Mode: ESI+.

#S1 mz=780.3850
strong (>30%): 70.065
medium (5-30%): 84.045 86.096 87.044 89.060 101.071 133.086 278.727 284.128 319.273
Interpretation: By mass alone: 133.086 C6H13O3+, 101.071 C4H9N2O+, 89.060 C4H9O2+, 87.044 C4H7O2+, 86.096 C5H12N+, 84.045 C4H6NO+, 70.065 C4H8N+. Often a marker: 89.060 (polyethylene glycol unit), 70.065 (proline immonium); isomers are possible. Observed at 3.2 min.

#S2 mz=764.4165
strong (>30%): 70.065 [C4H8N+] 304.199 350.206 403.268 417.284 449.273 516.352 631.380 649.389 [C30H54N6NaO8+] 764.417 [C34H59N7NaO11+ precursor]
medium (5-30%): 86.097 [C5H12N+] 183.150 [C10H19N2O+] 331.209 419.226 430.279 457.277 463.288 517.355 518.294 550.321 587.393 650.389
Interpretation: Ion C34H59N7NaO11+, likely [M+Na]+ of C34H59N7O11; structure open. Observed at 3.2 min.

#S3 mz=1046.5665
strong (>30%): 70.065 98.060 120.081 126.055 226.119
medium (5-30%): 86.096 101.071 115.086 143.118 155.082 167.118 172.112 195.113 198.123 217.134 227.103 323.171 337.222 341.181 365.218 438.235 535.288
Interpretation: By mass alone: 172.112 C12H14N+, 167.118 C9H15N2O+, 155.082 C7H11N2O2+, 143.118 C7H15N2O+, 126.055 C6H8NO2+, 120.081 C8H10N+, 115.086 C5H11N2O+, 101.071 C4H9N2O+, 98.060 C5H8NO+, 86.096 C5H12N+, 70.065 C4H8N+. Often a marker: 120.081 (phenylalanine immonium), 70.065 (proline immonium); isomers are possible. Observed at 3.3 min.

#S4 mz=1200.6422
strong (>30%): 70.066 [C4H8N+] 98.060 [C5H8NO+] 126.055 [C6H8NO2+] 226.119 [C10H16N3O3+]
medium (5-30%): 86.097 [C5H12N+] 101.071 [C4H9N2O+] 115.087 [C5H11N2O+] 120.081 [C8H10N+] 127.087 [C6H11N2O+] 155.082 [C7H11N2O2+] 167.118 [C9H15N2O+] 172.111 [C12H14N+] 195.113 [C10H15N2O2+] 212.103 [C9H14N3O3+] 227.102 [C10H15N2O4+] 240.171 [C12H22N3O2+] 297.192 309.156 323.171 341.183 438.236 535.288
Interpretation: Ion formula probably C59H86N13O14+. Observed at 3.3 min.

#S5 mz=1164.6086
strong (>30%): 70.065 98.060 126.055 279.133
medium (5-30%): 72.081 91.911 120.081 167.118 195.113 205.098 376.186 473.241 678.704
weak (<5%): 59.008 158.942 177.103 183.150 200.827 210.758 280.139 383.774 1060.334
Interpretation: By mass alone: 167.118 C9H15N2O+, 126.055 C6H8NO2+, 120.081 C8H10N+, 98.060 C5H8NO+, 72.081 C4H10N+, 70.065 C4H8N+. Often a marker: 70.065 (proline immonium); isomers are possible. Observed at 3.3 min.

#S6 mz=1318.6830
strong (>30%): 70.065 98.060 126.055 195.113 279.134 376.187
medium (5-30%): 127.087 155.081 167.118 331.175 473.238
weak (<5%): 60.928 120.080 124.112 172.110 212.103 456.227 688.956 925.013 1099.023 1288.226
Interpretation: By mass alone: 167.118 C9H15N2O+, 127.087 C6H11N2O+, 126.055 C6H8NO2+, 98.060 C5H8NO+, 70.065 C4H8N+. Often a marker: 70.065 (proline immonium); isomers are possible. Observed at 3.4 min.

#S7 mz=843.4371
strong (>30%): 70.065 [C4H8N+]
medium (5-30%): 84.045 [C4H6NO+] 98.060 [C5H8NO+] 126.056 [C6H8NO2+] 127.087 [C6H11N2O+] 155.082 [C7H11N2O2+] 226.120 [C13H17NNaO+]
weak (<5%): 53.903 71.069 115.087 [C5H11N2O+] 129.102 159.180
Interpretation: Ion C42H60N8NaO9+, likely [M+Na]+ of C42H60N8O9; structure open. This ion alone may not settle the call. Observed at 3.4 min.

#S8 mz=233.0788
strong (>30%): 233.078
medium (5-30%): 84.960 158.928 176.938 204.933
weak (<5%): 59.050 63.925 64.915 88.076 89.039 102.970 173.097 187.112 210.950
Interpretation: Reads as inorganic or metal-containing ion. Observed at 3.4 min.

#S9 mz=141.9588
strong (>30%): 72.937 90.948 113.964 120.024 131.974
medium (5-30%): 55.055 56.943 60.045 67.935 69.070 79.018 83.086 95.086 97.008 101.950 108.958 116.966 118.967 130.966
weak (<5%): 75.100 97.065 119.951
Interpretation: Reads as inorganic or metal-containing ion. Observed at 3.5 min.

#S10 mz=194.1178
strong (>30%): 135.044 [C8H7O2+ (C3H9N lost)] 194.118 [C11H16NO2+ precursor]
medium (5-30%): 58.066 [C3H8N+]
weak (<5%): 59.073 81.070 84.960 105.070 107.049 [C7H7O+ (C4H9NO lost)] 107.086 [C8H11+ (C3H5NO2 lost)] 109.101 117.907 133.102 135.117 136.048 138.066 147.117
Interpretation: [M]+ of C11H16NO2; best candidate, uncertain: (4-carboxyphenyl)methyl-trimethylazanium, C[N+](C)(C)Cc1ccc(C(=O)O)cc1. Observed at 3.5 min.
Chance of each structure for C11H16NO2 [M]+: 0.57 (4-carboxyphenyl)methyl-trimethylazanium, C[N+](C)(C)Cc1ccc(C(=O)O)cc1; 0.06 (3-carboxyphenyl)methyl-trimethylazanium, C[N+](C)(C)Cc1cccc(C(=O)O)c1; 0.37 not listed

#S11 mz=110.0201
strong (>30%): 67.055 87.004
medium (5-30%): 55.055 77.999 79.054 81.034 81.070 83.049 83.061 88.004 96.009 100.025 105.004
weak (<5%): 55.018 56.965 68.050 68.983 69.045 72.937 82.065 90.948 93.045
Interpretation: Probably not a sample metabolite as such: magnesium adduct ion, MgC2H4N3O+. This scan alone may not settle the call. Observed at 3.5 min.

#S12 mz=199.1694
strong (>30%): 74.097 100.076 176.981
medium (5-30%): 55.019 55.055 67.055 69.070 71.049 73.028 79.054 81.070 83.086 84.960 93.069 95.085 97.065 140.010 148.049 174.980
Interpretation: Ion formula probably C12H23O2+. Some main peaks are unassigned, so the spectrum may be mixed. Observed at 3.5 min.

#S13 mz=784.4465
strong (>30%): 70.065 [C4H8N+] 183.149 [C10H19N2O+] 211.144 [C11H19N2O2+]
medium (5-30%): 86.097 [C5H12N+] 89.060 [C4H9O2+] 127.086 [C6H11N2O+] 136.076 [C8H10NO+] 310.214 425.239
weak (<5%): 56.053 72.081 [C4H10N+] 84.045 [C4H6NO+] 91.913 126.055 133.086 187.107 [C8H15N2O3+] 215.104 220.886 261.144 279.133 461.551 770.029
Interpretation: Ion C36H62N7O12+, likely [M+H]+ of C36H61N7O12; structure open. Observed at 3.5 min.

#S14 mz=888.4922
strong (>30%): 70.065 [C4H8N+] 183.150 [C10H19N2O+] 211.144 [C11H19N2O2+]
medium (5-30%): 84.045 [C4H6NO+] 115.086 [C5H11N2O+] 136.076 [C8H10NO+] 173.075 190.839 243.859 310.213 [C16H28N3O3+] 528.339 606.810
Interpretation: Ion formula probably C41H66N11O11+. Observed at 3.5 min.

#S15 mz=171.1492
strong (>30%): 72.045 [C3H6NO+ (C6H13N lost)] 89.071 [C3H9N2O+ (C6H10 lost)] 171.149 [C9H19N2O+ precursor]
medium (5-30%): 83.086 [C6H11+ (C3H8N2O lost)] 130.967 148.977
weak (<5%): 50.910 55.055 88.953 89.940 125.097 125.961 143.085 148.018 148.030
Interpretation: Ion C9H19N2O+, likely [M+H]+ of C9H18N2O; structure open. Observed at 3.6 min.
Chance of each structure for C9H18N2O [M+H]+: 0.14 3-Cyclohexyl-1,1-dimethylurea, CN(C)C(=O)NC1CCCCC1; 0.86 not listed

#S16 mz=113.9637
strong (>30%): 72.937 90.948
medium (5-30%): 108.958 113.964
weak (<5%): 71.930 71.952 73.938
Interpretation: Probably not a sample metabolite as such: iron adduct ion, FeC2H4NO+. Observed at 3.6 min.

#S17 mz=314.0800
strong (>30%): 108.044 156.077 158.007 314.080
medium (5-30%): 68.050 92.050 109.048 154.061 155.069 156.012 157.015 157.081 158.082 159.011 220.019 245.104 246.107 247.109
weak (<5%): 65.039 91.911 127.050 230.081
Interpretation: By mass alone: 156.077 C6H10N3O2+, 154.061 C6H8N3O2+, 108.044 C6H6NO+, 92.050 C6H6N+, 68.050 C4H6N+. Observed at 3.6 min.

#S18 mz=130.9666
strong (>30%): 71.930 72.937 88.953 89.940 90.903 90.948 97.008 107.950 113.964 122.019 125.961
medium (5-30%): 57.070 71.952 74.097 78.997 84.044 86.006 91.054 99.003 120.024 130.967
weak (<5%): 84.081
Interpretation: Probably not a sample metabolite as such: iron adduct ion, FeC2H5NO2+. Observed at 3.7 min.

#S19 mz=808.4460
strong (>30%): 86.097 [C5H12N+] 120.081 [C8H10N+]
medium (5-30%): 173.129 [C8H17N2O2+] 181.061 [C8H9N2O3+] 199.072 [C8H11N2O4+] 199.180 [C11H23N2O+] 201.124 [C9H17N2O3+] 217.082 [C8H13N2O5+] 233.165 [C14H21N2O+] 261.160 [C15H21N2O2+] 312.155 [C14H22N3O5+] 330.165 348.192
weak (<5%): 102.055 171.077 189.088 219.134 [C9H19N2O4+] 227.176 [C12H23N2O2+] 243.134 266.150 [C13H20N3O3+] 443.262 459.222
Interpretation: Ion C38H62N7O12+, likely [M+H]+ of C38H61N7O12; structure open. Observed at 3.8 min.

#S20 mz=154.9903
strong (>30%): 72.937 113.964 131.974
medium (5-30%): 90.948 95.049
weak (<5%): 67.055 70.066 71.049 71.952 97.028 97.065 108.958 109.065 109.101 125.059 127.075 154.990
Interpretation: Reads as inorganic or metal-containing ion. Observed at 3.8 min.

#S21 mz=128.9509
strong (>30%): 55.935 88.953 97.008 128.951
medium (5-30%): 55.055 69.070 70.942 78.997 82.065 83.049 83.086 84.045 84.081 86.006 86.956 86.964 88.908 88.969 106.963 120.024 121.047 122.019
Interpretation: Reads as inorganic or metal-containing ion. Observed at 3.8 min.

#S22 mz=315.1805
strong (>30%): 89.060 [C4H9O2+ from *CCOCCO] 121.065 [C8H9O+ from *CCOc1ccccc1] 165.091 [C10H13O2+ from *CCOCCOc1ccccc1]
medium (5-30%): 93.070 [C7H9+] 133.086 [C6H13O3+ from *CCOCCOCCO]
weak (<5%): 84.081 91.054 103.054 119.049 122.069 166.844 206.771 209.117 231.982 232.008
Interpretation: [M+H]+ of C16H26O6, probably 2-[2-[2-[2-(2-phenoxyethoxy)ethoxy]ethoxy]ethoxy]ethanol, OCCOCCOCCOCCOCCOc1ccccc1. Likely class: Phenol ethers. Observed at 3.8 min.
Chance of each structure for C16H26O6 [M+H]+: 0.72 2-[2-[2-[2-(2-phenoxyethoxy)ethoxy]ethoxy]ethoxy]ethanol, OCCOCCOCCOCCOCCOc1ccccc1; 0.28 not listed

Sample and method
Sample origin: Homo sapiens
Mass spectrometer: Q Exactive
This injection: material: saliva; extract: 80% methanol; time: 12:00 h
Data set: SEED - Saliva Dataset
Keywords: saliva, human, SEED
